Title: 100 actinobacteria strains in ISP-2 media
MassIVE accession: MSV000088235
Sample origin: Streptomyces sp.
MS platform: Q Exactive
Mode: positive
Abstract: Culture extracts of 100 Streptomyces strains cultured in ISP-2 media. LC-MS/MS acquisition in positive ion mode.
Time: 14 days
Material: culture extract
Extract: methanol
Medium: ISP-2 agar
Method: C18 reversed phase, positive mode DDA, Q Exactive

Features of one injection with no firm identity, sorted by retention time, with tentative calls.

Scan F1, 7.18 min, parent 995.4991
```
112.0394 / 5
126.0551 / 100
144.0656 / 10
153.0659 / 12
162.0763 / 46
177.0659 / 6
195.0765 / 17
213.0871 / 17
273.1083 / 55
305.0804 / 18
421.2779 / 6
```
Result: Fragments with one fitting formula: 153.0659 C7H9N2O2+, 144.0656 C6H10NO3+, 126.0551 C6H8NO2+. No formula scored well. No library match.

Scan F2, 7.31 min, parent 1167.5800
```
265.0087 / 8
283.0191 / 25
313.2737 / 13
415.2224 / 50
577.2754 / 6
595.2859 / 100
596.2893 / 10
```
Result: The ion is C50H98NaO24P2+. This ion alone may not settle the call. Some main peaks are unassigned, so the spectrum may be mixed.

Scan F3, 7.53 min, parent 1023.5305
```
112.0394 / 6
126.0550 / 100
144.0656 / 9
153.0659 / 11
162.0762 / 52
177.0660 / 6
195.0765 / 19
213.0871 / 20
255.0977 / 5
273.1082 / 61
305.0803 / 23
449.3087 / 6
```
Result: Fragments with one fitting formula: 153.0659 C7H9N2O2+, 144.0656 C6H10NO3+, 126.0550 C6H8NO2+, 112.0394 C5H6NO2+. No formula scored well. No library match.

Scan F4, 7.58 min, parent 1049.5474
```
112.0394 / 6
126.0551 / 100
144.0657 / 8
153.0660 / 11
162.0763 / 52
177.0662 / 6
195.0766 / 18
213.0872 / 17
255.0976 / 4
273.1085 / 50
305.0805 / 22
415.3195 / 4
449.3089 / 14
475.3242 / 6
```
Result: Fragments with one fitting formula: 153.0660 C7H9N2O2+, 144.0657 C6H10NO3+, 126.0551 C6H8NO2+, 112.0394 C5H6NO2+. No formula scored well. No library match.

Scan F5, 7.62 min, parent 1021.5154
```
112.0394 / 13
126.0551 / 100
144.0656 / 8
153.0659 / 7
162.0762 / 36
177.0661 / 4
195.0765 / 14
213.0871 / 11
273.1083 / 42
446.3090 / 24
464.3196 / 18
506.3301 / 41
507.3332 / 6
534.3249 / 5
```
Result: Fragments with one fitting formula: 153.0659 C7H9N2O2+, 144.0656 C6H10NO3+, 126.0551 C6H8NO2+, 112.0394 C5H6NO2+. No formula scored well. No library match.

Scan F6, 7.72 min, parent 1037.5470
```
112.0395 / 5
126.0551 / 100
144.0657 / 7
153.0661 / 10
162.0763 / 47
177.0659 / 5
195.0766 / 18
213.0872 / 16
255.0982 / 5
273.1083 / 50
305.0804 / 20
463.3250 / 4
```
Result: Fragments with one fitting formula: 153.0661 C7H9N2O2+, 144.0657 C6H10NO3+, 126.0551 C6H8NO2+. No formula scored well. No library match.

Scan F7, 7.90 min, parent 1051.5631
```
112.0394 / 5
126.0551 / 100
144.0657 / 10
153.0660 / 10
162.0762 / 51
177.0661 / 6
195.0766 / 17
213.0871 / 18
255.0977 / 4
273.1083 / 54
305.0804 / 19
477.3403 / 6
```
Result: Fragments with one fitting formula: 153.0660 C7H9N2O2+, 144.0657 C6H10NO3+, 126.0551 C6H8NO2+, 112.0394 C5H6NO2+. No formula scored well. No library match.
